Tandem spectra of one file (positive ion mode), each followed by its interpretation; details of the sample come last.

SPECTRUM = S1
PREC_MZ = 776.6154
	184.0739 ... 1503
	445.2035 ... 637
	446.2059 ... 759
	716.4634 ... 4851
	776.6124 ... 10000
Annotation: Composition C43H87NO8P+; not identified further. A better scan would help confirm this. Observed at 7.4 min.

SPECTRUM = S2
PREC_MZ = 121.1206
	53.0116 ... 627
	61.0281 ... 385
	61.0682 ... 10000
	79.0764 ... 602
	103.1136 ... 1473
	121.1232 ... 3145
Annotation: Ion formula probably C6H17O2+. Some main peaks are unassigned, so the spectrum may be mixed. Observed at 7.4 min.

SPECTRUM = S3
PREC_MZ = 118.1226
	58.0678 ... 4563
	59.0759 ... 869
	60.0457 ... 475 (C2H6NO+ (C4H10 lost))
	72.0807 ... 1028 (C4H10N+ (C2H6O lost))
	72.0876 ... 589
	74.0629 ... 333
	76.0428 ... 422
	86.0980 ... 9229 (C5H12N+ (CH4O lost))
	101.1223 ... 292
	118.1234 ... 10000 (C6H16NO+ precursor)
Annotation: Ion formula probably C6H16NO+. The call may need more than this one scan. Estimated probability 0.55. Observed at 7.5 min.

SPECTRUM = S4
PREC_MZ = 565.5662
	281.2931 ... 677 (C18H37N2+)
	281.3027 ... 245
	282.2816 ... 2107 (C18H36NO+)
	299.3096 ... 886
	309.3243 ... 1311 (C20H41N2+)
	310.3112 ... 3547 (C20H40NO+)
	327.3361 ... 1255 (C20H43N2O+)
	361.1740 ... 371
	362.1849 ... 464
	548.3807 ... 171
	565.5678 ... 10000 (C36H73N2O2+ precursor)
Annotation: Likely N-[2-(hexadecanoylamino)ethyl]octadecanamide, CCCCCCCCCCCCCCCCCC(=O)NCCNC(=O)CCCCCCCCCCCCCCC or a close isomer (C36H72N2O2, [M+H]+). Estimated probability 0.72. Observed at 7.7 min.
Ranked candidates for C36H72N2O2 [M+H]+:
72% N-[2-(hexadecanoylamino)ethyl]octadecanamide, CCCCCCCCCCCCCCCCCC(=O)NCCNC(=O)CCCCCCCCCCCCCCC
28% none of these

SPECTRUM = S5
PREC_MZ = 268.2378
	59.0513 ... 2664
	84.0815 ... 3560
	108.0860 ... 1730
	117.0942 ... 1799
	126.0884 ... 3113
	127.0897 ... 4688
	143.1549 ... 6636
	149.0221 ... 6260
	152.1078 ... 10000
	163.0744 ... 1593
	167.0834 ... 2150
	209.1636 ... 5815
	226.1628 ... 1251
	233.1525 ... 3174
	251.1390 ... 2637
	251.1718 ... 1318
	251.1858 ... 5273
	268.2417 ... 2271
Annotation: Precursor loses C3H9N to 209.1636. Low-mass fragments fit 143.1549 C8H19N2+, 84.0815 C5H10N+. Often a marker: 84.0815 (lysine or pipecolate immonium); isomers are possible. No formula scored well. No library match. Observed at 7.7 min.

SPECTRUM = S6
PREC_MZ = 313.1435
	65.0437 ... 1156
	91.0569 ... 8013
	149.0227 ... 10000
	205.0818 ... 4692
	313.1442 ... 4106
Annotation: Composition C19H21O4+; not identified further. A better scan would help confirm this. Observed at 7.7 min.

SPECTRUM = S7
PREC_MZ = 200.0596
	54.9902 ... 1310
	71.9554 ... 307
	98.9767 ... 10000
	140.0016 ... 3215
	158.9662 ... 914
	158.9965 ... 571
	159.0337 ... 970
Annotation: Likely calcium adduct ion: CaC7H14NO3+. Estimated probability 0.58. Observed at 7.9 min.

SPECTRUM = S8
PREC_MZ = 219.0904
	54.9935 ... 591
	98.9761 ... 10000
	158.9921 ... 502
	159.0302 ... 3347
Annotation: Reads as metal adduct ion. Estimated probability 0.71. Observed at 8.0 min.

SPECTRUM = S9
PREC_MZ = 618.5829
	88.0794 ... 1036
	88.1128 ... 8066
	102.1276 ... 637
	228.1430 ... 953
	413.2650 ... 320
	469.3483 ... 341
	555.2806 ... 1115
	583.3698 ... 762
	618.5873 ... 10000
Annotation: Low-mass fragments fit 102.1276 C6H16N+, 88.1128 C5H14N+. Tentative formulas, best first: C40H76NO3+ (42% of fragment height). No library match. Observed at 8.2 min.

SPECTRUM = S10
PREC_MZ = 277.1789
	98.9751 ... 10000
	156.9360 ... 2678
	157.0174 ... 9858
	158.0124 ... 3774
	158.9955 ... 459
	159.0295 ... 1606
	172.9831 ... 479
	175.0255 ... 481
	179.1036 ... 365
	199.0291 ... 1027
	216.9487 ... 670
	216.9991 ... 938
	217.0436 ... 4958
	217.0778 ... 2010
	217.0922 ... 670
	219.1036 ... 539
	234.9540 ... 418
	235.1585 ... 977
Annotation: Likely calcium adduct ion: CaC11H29N2O3+. Estimated probability 0.70. Observed at 8.6 min.

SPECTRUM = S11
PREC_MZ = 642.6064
	341.3060 ... 9453 (C21H41O3+)
	607.5671 ... 10000 (C39H75O4+ (H2O + NH3 lost))
	625.5700 ... 555
	642.6013 ... 3530 (C39H80NO5+ precursor)
Annotation: Ion formula probably C39H80NO5+. Observed at 8.8 min.

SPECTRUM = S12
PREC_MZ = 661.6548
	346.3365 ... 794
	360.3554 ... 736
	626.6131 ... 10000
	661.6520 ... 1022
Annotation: Tentative formulas, best first: C43H85N2O2+ (85% of fragment height). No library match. Observed at 9.1 min.

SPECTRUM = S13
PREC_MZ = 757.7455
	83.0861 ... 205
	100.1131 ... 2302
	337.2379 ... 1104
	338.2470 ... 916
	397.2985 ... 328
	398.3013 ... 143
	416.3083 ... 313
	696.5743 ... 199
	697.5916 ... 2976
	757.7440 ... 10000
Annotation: Low-mass fragments fit 100.1131 C6H14N+, 83.0861 C6H11+. No formula scored well. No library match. Observed at 9.2 min.

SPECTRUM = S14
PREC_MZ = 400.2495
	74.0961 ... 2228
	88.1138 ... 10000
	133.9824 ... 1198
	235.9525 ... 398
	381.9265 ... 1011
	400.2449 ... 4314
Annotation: Low-mass fragments fit 88.1138 C5H14N+, 74.0961 C4H12N+. Tentative formulas, best first: C21H38NO4S+ (78% of fragment height). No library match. Observed at 9.4 min.

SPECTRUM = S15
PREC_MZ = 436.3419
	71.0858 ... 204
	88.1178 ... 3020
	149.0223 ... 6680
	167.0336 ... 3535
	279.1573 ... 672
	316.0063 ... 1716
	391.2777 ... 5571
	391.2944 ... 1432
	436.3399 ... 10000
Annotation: Ion formula probably C26H46NO4+. The call may need more than this one scan. Observed at 9.4 min.

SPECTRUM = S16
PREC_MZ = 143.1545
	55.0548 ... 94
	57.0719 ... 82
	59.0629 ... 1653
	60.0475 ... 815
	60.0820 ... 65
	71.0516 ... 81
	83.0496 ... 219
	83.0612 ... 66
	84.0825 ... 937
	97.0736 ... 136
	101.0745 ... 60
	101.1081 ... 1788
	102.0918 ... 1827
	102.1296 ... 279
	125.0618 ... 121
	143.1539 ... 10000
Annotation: Ion C8H19N2+, likely [M+H]+ of C8H18N2; structure open. Observed at 9.5 min.

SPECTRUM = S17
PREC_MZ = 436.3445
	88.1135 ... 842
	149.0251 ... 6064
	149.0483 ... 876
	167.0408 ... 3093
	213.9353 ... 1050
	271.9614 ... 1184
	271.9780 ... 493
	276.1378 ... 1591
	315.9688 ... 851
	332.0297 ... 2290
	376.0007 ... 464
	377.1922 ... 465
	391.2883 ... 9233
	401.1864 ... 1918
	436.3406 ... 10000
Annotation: Precursor loses C2H7N to 391.2883. Low-mass fragments fit 88.1135 C5H14N+. No formula scored well. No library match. Observed at 10.6 min.

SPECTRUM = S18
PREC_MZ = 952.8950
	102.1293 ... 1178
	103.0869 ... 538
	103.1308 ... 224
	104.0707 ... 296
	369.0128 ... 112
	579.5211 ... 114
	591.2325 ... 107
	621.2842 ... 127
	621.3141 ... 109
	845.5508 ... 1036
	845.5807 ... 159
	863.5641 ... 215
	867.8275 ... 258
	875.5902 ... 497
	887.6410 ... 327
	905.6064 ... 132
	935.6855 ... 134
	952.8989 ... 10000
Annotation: Low-mass fragments fit 104.0707 C4H10NO2+, 103.0869 C4H11N2O+, 102.1293 C6H16N+. No formula scored well. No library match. Observed at 10.9 min.

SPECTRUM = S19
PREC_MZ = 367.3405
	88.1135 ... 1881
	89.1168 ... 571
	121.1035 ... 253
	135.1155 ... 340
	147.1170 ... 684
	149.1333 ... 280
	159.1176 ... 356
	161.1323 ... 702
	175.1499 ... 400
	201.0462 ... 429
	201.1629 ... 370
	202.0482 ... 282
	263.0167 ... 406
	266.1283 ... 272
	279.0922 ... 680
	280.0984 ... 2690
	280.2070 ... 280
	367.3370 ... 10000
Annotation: Low-mass fragments fit 159.1176 C12H15+, 149.1333 C11H17+, 88.1135 C5H14N+. No formula scored well. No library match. Observed at 10.9 min.

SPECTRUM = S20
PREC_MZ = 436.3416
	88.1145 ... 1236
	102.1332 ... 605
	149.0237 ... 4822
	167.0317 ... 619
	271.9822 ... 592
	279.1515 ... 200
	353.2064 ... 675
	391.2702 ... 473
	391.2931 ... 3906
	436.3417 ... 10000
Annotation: Ion formula probably C26H46NO4+. This ion alone may not settle the call. Observed at 11.0 min.

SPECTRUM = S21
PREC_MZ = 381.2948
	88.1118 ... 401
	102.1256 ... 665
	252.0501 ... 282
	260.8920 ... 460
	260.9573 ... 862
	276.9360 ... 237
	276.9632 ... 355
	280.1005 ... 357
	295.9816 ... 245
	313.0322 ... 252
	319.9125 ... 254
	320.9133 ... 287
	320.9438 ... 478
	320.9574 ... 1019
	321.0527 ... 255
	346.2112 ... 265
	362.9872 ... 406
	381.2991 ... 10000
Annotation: Low-mass fragments fit 88.1118 C5H14N+. No formula scored well. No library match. Observed at 11.3 min.

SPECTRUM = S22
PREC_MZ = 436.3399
	88.1138 ... 999 (C5H14N+)
	149.0239 ... 5972 (C8H5O3+)
	271.9800 ... 1404
	391.2884 ... 1683 (C24H39O4+ (C2H7N lost))
	419.3160 ... 3049 (C26H43O4+ (NH3 lost))
	436.3405 ... 10000 (C26H46NO4+ precursor)
Annotation: Ion formula probably C26H46NO4+. Estimated probability 0.71. Observed at 12.3 min.

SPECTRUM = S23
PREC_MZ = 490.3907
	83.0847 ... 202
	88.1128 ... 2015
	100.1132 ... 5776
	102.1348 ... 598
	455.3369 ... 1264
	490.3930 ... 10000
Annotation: Low-mass fragments fit 100.1132 C6H14N+, 88.1128 C5H14N+. Tentative formulas, best first: C30H52NO4+ (87% of fragment height). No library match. Observed at 12.5 min.

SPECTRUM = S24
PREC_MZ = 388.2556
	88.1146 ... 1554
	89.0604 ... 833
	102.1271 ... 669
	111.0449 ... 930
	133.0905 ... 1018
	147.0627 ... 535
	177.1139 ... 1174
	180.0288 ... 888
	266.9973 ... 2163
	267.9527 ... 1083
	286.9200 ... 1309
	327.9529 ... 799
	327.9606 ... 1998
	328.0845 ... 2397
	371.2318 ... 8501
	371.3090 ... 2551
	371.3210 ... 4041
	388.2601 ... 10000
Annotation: Precursor loses NH3 to 371.2318. Low-mass fragments fit 102.1271 C6H16N+, 89.0604 C4H9O2+. No formula scored well. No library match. Observed at 12.8 min.

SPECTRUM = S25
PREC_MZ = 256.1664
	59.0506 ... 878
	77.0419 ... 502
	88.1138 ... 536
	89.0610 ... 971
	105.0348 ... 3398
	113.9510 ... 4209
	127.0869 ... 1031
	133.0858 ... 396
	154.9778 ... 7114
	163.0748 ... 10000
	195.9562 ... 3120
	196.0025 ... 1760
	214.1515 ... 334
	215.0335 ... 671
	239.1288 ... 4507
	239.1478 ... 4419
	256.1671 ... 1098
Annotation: Low-mass fragments fit 89.0610 C4H9O2+, 88.1138 C5H14N+, 59.0506 C3H7O+. No formula scored well. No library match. Observed at 13.3 min.

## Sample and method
Run type: standard
Material: lipid standards
Method: positive ion mode
Study: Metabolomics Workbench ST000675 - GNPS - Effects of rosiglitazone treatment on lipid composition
Tags: Metabolomics Workbench, ST000675, MS analysis
MassIVE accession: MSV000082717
